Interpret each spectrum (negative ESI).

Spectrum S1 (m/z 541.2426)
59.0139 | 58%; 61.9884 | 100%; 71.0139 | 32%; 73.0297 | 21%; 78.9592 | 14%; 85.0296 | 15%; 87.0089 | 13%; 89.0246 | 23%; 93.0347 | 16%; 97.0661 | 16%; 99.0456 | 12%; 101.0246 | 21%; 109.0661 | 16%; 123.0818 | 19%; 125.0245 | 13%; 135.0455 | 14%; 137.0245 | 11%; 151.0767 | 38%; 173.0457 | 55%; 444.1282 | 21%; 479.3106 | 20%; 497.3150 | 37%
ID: By mass alone: 173.0457 C7H9O5-, 151.0767 C9H11O2-, 125.0245 C6H5O3-, 123.0818 C8H11O-, 109.0661 C7H9O-, 101.0246 C4H5O3-, 99.0456 C5H7O2-, 97.0661 C6H9O-, 93.0347 C6H5O-, 89.0246 C3H5O3-, 87.0089 C3H3O3-, 85.0296 C4H5O2-, 73.0297 C3H5O2-, 71.0139 C3H3O2-, 59.0139 C2H3O2-. Collision energy 27.5.

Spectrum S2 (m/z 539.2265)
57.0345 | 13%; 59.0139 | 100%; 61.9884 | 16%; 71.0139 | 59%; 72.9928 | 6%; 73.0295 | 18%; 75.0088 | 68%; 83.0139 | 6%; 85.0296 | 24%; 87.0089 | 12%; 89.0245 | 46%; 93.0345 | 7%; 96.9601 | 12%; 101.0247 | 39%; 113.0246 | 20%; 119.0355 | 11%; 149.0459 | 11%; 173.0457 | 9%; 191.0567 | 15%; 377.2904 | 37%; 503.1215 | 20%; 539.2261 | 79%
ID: Tentative composition C24H40ClO11-. Collision energy 27.5.
Peak formulas, by exact mass: 57.0345 C3H5O-; 59.0139 C2H3O2-; 71.0139 C3H3O2-; 72.9928 C2HO3-; 73.0295 C3H5O2-; 75.0088 C2H3O3-; 83.0139 C4H3O2-; 85.0296 C4H5O2-; 87.0089 C3H3O3-; 89.0245 C3H5O3-; 93.0345 C6H5O-; 101.0247 C4H5O3-; 113.0246 C5H5O3-; 119.0355 C4H7O4-; 149.0459 C5H9O5-; 173.0457 C7H9O5-; 191.0567 C7H11O6-; 539.2261 precursor

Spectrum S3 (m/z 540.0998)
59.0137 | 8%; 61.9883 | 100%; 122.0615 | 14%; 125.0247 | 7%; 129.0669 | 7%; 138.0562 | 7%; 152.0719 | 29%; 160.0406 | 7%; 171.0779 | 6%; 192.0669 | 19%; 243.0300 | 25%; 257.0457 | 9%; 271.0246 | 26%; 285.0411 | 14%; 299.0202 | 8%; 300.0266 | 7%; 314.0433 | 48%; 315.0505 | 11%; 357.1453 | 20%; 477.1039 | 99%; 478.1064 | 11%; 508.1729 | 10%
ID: By mass alone: 171.0779 C7H11N2O3-, 152.0719 C8H10NO2-, 138.0562 C7H8NO2-, 129.0669 C5H9N2O2-, 125.0247 C6H5O3-, 122.0615 C7H8NO-, 59.0137 C2H3O2-. Collision energy 27.5.

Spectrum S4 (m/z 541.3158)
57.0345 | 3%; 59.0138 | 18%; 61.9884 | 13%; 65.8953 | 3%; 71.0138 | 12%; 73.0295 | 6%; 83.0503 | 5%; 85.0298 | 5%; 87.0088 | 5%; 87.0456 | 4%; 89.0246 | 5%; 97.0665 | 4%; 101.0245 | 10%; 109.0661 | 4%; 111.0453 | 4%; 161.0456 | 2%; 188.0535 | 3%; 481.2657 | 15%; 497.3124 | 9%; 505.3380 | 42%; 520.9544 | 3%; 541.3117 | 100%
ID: By mass alone: 161.0456 C6H9O5-, 111.0453 C6H7O2-, 109.0661 C7H9O-, 101.0245 C4H5O3-, 97.0665 C6H9O-, 89.0246 C3H5O3-, 87.0456 C4H7O2-, 87.0088 C3H3O3-, 85.0298 C4H5O2-, 83.0503 C5H7O-, 73.0295 C3H5O2-, 71.0138 C3H3O2-, 59.0138 C2H3O2-, 57.0345 C3H5O-. Collision energy 27.5.

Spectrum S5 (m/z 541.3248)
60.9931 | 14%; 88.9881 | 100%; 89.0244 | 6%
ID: Formula candidates: C26H45N4O8- (100% of fragment height). By mass alone: 89.0244 C3H5O3-. Collision energy 27.5.

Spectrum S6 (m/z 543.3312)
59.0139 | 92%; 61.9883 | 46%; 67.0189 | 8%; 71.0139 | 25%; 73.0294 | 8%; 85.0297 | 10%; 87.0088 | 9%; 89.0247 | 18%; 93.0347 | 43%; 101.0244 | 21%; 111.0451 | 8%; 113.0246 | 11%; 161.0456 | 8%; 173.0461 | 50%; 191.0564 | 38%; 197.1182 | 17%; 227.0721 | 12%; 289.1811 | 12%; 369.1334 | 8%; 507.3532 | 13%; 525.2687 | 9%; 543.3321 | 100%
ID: By mass alone: 173.0461 C7H9O5-, 161.0456 C6H9O5-, 113.0246 C5H5O3-, 111.0451 C6H7O2-, 101.0244 C4H5O3-, 93.0347 C6H5O-, 89.0247 C3H5O3-, 87.0088 C3H3O3-, 85.0297 C4H5O2-, 73.0294 C3H5O2-, 71.0139 C3H3O2-, 67.0189 C4H3O-, 59.0139 C2H3O2-. Collision energy 27.5.

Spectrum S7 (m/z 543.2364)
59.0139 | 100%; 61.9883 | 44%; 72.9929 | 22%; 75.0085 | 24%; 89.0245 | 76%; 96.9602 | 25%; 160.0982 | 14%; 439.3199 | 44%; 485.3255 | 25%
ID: By mass alone: 160.0982 C7H14NO3-, 89.0245 C3H5O3-, 75.0085 C2H3O3-, 72.9929 C2HO3-, 59.0139 C2H3O2-. Collision energy 27.5.

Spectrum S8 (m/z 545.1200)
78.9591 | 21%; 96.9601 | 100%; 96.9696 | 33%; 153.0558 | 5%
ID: Likely inorganic or metal-containing ion. Collision energy 27.5.

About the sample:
Organism listed for the study: Ilex latifolia
Mass spectrometer: Q Exactive
Data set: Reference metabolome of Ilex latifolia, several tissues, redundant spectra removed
